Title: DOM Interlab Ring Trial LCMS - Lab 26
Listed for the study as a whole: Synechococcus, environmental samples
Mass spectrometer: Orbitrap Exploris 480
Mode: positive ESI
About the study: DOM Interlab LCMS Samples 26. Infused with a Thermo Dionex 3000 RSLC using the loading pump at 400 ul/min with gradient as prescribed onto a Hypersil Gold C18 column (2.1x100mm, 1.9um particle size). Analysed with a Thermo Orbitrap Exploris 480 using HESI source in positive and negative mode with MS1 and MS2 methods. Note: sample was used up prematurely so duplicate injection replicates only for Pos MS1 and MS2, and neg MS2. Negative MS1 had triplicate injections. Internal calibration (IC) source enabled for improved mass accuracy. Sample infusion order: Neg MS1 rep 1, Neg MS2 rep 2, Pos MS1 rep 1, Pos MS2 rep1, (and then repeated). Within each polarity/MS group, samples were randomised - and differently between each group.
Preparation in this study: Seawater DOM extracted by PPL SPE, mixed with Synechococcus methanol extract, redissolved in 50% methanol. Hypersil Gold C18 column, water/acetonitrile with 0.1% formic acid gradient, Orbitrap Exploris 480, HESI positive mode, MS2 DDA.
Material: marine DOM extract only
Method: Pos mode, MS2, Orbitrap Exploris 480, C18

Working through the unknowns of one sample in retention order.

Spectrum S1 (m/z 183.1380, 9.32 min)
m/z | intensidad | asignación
71.049 | 0.22 | C4H7O+
81.070 | 0.23 | C6H9+
85.101 | 0.13 | C6H13+ (C5H6O2 lost)
95.085 | 0.42 | C7H11+ (C4H8O2 lost)
105.033 | 0.20 | 
109.065 | 0.10 | C7H9O+ (C4H10O lost)
109.101 | 0.12 | C8H13+ (C3H6O2 lost)
113.096 | 0.12 | C7H13O+ (C4H6O lost)
113.964 | 0.24 | 
123.080 | 0.72 | 
123.117 | 0.13 | C9H15+ (C2H4O2 lost)
131.974 | 0.11 | 
137.096 | 0.20 | C9H13O+ (C2H6O lost)
141.959 | 0.10 | 
155.143 | 1.00 | C10H19O+ (CO lost)
159.969 | 0.12 | 
165.091 | 0.15 | 
183.138 | 0.27 | precursor
-> Likely formula C11H18O2 ([M+H]+, ion C11H19O2+).

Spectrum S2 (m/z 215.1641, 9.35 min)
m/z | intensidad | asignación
57.033 | 0.34 | C3H5O+
71.049 | 0.49 | C4H7O+
81.070 | 0.28 | C6H9+
95.085 | 0.51 | C7H11+
97.101 | 0.12 | C7H13+
107.085 | 0.14 | C8H11+
109.101 | 0.21 | C8H13+
119.086 | 0.14 | C9H11+ (C3H12O3 lost)
137.133 | 0.17 | C10H17+ (C2H6O3 lost)
151.148 | 0.28 | C11H19+ (CH2O2 + H2O lost)
161.133 | 0.32 | C12H17+ (3 H2O lost)
169.159 | 0.16 | C11H21O+ (CH2O2 lost)
179.143 | 0.18 | C12H19O+ (2 H2O lost)
187.112 | 0.12 | 
201.149 | 0.12 | C11H21O3+ (CH2 lost)
202.078 | 0.80 | 
203.086 | 0.15 | 
215.164 | 1.00 | precursor
-> Likely formula C12H22O3 ([M+H]+, ion C12H23O3+).
Chance of each structure for C12H22O3 [M+H]+: 10-oxododecanoic acid, CCC(=O)CCCCCCCCC(=O)O, p=0.11; none of these, p=0.89

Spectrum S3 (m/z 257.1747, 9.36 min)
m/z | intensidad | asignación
81.070 | 0.06 | C6H9+
83.086 | 0.08 | C6H11+
93.070 | 0.06 | C7H9+
95.086 | 0.09 | C7H11+
109.101 | 0.09 | C8H13+
119.086 | 0.13 | C9H11+
123.080 | 0.07 | 
133.101 | 0.05 | C10H13+
137.096 | 0.09 | C9H13O+
151.148 | 0.06 | C11H19+
175.148 | 0.30 | C13H19+ (CH6O4 lost)
185.133 | 0.08 | C14H17+ (H8O4 lost)
193.159 | 0.22 | C13H21O+ (CH2O2 + H2O lost)
202.078 | 0.30 | 
203.143 | 0.10 | C14H19O+ (3 H2O lost)
221.154 | 0.20 | C14H21O2+ (2 H2O lost)
239.164 | 0.07 | C14H23O3+ (H2O lost)
257.175 | 1.00 | precursor
-> Composition C14H25O4+; not identified further.

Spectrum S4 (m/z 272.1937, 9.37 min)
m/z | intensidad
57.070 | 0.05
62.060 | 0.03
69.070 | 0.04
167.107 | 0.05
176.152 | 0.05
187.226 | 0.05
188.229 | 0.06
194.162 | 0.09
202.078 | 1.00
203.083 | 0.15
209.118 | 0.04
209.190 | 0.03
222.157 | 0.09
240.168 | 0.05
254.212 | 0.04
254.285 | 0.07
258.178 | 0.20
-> Best ion formula, uncertain: C15H27O4+. The selected precursor is its M+1 isotope peak.

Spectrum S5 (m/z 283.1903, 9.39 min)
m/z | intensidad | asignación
81.070 | 0.24 | C6H9+
95.085 | 0.28 | C7H11+
107.086 | 0.22 | C8H11+
109.101 | 0.31 | C8H13+
121.101 | 0.22 | C9H13+
125.060 | 0.51 | C7H9O2+
125.096 | 0.25 | C8H13O+
153.091 | 0.37 | C9H13O2+
187.148 | 0.29 | C14H19+ (C2H8O4 lost)
202.078 | 1.00 | 
205.159 | 0.40 | C14H21O+ (C2H6O3 lost)
209.154 | 0.20 | C13H21O2+ (C3H6O2 lost)
233.154 | 0.32 | C15H21O2+ (CH6O2 lost)
237.185 | 0.23 | C15H25O2+ (CH2O2 lost)
251.164 | 0.39 | C15H23O3+ (CH4O lost)
265.180 | 0.26 | C16H25O3+ (H2O lost)
265.216 | 0.20 | 
283.190 | 0.44 | precursor
-> Composition C16H27O4+; not identified further.

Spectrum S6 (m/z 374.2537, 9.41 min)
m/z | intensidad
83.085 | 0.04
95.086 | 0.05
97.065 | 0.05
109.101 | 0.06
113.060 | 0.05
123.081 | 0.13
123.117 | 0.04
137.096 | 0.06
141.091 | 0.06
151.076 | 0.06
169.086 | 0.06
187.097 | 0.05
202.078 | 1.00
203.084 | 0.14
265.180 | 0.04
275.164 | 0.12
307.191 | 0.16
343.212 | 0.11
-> Composition C19H36NO6+; not identified further. A better scan would help confirm this.

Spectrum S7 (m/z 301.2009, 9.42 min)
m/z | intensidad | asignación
81.070 | 0.04 | C6H9+
95.085 | 0.06 | C7H11+
111.044 | 0.13 | C6H7O2+
121.101 | 0.05 | C9H13+
163.148 | 0.07 | C12H19+
173.132 | 0.04 | 
181.159 | 0.30 | C12H21O+
191.143 | 0.04 | C13H19O+
201.127 | 0.04 | 
202.078 | 0.15 | 
209.154 | 0.14 | C13H21O2+ (C3H8O3 lost)
219.138 | 0.04 | C14H19O2+ (C2H10O3 lost)
237.148 | 0.35 | C14H21O3+ (C2H8O2 lost)
255.159 | 1.00 | C14H23O4+ (C2H6O lost)
269.175 | 0.06 | C15H25O4+ (CH4O lost)
-> Likely formula C16H28O5 ([M+H]+, ion C16H29O5+).

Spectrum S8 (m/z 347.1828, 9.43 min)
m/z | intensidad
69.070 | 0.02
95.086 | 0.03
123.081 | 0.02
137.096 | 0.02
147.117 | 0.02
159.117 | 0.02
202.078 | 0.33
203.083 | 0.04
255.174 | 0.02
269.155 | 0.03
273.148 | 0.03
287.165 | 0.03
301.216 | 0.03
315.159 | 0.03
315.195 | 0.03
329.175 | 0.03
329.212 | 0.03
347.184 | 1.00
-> Composition C18H28NaO5+; not identified further. This ion alone may not settle the call.
